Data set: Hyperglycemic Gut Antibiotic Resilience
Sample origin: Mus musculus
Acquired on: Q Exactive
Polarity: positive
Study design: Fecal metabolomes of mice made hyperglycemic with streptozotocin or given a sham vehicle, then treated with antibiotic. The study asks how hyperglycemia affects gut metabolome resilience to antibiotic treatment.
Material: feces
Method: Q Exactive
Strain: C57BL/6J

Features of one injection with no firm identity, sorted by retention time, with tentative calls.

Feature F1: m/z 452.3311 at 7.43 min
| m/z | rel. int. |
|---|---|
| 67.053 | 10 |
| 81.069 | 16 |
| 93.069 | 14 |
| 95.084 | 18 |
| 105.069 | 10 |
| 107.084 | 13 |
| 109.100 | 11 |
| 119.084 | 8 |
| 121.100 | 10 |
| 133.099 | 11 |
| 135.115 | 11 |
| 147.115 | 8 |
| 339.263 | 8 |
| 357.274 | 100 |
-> Formula: undetermined. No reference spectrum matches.

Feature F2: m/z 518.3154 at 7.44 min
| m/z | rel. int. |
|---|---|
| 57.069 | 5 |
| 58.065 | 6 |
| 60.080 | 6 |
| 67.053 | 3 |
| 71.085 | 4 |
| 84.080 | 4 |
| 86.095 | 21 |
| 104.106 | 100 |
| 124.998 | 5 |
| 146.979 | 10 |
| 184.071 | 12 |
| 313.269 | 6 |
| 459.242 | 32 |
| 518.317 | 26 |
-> Losses from the precursor: C3H9N to 459.242. Low-mass fragments fit 86.095 C5H12N+, 60.080 C3H10N+, 58.065 C3H8N+. Formula: undetermined. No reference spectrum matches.

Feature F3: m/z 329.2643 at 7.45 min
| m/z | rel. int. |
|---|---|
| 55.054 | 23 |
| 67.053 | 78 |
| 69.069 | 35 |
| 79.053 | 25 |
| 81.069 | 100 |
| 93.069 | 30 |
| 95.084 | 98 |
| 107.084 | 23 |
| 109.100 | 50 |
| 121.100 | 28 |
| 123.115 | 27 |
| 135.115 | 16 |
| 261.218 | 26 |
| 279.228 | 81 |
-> Low-mass fragments fit 69.069 C5H9+, 67.053 C5H7+, 55.054 C4H7+. Formula: undetermined. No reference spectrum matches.

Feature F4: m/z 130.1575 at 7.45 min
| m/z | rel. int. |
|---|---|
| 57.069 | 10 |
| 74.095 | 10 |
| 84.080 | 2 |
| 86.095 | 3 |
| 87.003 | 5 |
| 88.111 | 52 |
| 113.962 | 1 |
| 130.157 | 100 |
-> Losses from the precursor: C3H6 to 88.111, C4H8 to 74.095. Low-mass fragments fit 88.111 C5H14N+, 74.095 C4H12N+, 57.069 C4H9+. Formula: undetermined. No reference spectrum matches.

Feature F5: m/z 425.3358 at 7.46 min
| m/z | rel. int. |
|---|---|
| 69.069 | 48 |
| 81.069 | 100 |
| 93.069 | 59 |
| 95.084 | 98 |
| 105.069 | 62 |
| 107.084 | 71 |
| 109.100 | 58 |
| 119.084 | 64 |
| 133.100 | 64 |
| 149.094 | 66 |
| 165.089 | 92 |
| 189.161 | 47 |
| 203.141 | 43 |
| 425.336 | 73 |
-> Low-mass fragments fit 69.069 C5H9+. Formula: undetermined. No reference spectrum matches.

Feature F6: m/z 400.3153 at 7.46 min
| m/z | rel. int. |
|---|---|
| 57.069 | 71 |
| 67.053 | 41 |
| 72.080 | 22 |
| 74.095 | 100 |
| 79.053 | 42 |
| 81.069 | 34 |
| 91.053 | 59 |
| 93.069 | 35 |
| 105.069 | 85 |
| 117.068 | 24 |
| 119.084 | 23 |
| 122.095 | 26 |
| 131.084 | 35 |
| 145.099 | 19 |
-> Low-mass fragments fit 74.095 C4H12N+, 72.080 C4H10N+, 67.053 C5H7+, 57.069 C4H9+. Formula: undetermined. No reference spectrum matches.

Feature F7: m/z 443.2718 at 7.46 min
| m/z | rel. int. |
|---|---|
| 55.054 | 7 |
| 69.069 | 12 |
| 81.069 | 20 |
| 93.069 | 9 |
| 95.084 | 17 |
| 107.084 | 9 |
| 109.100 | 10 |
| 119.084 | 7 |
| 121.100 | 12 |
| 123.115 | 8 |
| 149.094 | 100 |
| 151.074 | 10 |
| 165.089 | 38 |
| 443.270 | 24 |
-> Low-mass fragments fit 69.069 C5H9+, 55.054 C4H7+. Formula: undetermined. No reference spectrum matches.

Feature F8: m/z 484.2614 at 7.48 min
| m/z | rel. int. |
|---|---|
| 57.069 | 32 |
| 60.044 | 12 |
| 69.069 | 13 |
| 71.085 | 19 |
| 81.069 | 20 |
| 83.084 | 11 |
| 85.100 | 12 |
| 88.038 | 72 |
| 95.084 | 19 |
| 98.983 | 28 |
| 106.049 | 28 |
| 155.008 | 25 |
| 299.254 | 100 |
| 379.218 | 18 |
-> Low-mass fragments fit 88.038 C3H6NO2+, 85.100 C6H13+, 71.085 C5H11+, 69.069 C5H9+, 60.044 C2H6NO+, 57.069 C4H9+. Formula: undetermined. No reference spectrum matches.

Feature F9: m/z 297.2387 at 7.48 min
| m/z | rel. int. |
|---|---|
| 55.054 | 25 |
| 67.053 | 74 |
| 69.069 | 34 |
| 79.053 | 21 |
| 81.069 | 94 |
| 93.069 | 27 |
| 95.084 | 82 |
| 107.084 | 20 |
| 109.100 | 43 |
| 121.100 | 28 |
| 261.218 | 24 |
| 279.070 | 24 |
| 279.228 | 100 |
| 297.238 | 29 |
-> Losses from the precursor: H2O to 279.228, 2 H2O to 261.218. Low-mass fragments fit 69.069 C5H9+, 55.054 C4H7+. Formula: undetermined. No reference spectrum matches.

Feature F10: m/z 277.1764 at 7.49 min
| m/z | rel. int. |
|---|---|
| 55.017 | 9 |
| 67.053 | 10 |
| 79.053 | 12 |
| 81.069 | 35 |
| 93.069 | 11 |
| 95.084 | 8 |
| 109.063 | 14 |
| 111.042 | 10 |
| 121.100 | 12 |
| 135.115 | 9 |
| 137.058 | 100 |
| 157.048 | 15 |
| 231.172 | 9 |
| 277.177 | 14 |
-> Low-mass fragments fit 55.017 C3H3O+. Formula: undetermined. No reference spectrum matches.

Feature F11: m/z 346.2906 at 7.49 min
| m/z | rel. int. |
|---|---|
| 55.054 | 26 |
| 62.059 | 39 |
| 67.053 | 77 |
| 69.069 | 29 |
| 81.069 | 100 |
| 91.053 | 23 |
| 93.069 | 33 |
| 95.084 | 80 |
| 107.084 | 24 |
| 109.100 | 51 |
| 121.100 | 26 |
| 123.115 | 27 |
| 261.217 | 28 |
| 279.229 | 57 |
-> Low-mass fragments fit 69.069 C5H9+, 62.059 C2H8NO+, 55.054 C4H7+. Formula: undetermined. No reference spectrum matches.

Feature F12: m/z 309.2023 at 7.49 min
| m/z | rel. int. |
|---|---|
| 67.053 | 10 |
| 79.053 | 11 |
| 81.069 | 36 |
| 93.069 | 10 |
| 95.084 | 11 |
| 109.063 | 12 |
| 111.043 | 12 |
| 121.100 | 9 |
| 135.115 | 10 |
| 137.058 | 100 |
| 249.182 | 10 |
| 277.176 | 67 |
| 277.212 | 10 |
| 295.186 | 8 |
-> Losses from the precursor: CH4O to 277.176. Formula: undetermined. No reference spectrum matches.

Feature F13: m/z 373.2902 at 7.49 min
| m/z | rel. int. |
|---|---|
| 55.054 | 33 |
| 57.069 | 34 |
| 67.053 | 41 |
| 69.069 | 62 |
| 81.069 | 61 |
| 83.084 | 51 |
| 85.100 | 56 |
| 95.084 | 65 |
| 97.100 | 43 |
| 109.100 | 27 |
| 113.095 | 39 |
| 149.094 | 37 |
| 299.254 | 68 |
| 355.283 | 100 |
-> Low-mass fragments fit 97.100 C7H13+, 85.100 C6H13+, 83.084 C6H11+, 69.069 C5H9+, 57.069 C4H9+, 55.054 C4H7+. Formula: undetermined. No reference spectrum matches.

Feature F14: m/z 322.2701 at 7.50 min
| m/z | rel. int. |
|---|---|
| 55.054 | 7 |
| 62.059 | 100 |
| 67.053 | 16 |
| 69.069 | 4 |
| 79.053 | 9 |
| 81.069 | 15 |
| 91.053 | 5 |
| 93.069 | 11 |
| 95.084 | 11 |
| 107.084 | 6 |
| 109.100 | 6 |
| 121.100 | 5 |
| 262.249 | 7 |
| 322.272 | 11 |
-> Low-mass fragments fit 67.053 C5H7+, 62.059 C2H8NO+, 55.054 C4H7+. Formula: undetermined. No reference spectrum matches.

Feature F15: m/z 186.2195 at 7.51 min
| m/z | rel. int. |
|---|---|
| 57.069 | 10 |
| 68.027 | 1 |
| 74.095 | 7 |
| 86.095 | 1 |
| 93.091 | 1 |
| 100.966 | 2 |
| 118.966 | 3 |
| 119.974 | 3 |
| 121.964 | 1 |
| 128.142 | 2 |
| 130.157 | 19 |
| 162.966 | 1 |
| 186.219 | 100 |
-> Losses from the precursor: C4H8 to 130.157. Low-mass fragments fit 74.095 C4H12N+, 57.069 C4H9+. Formula: undetermined. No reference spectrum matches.
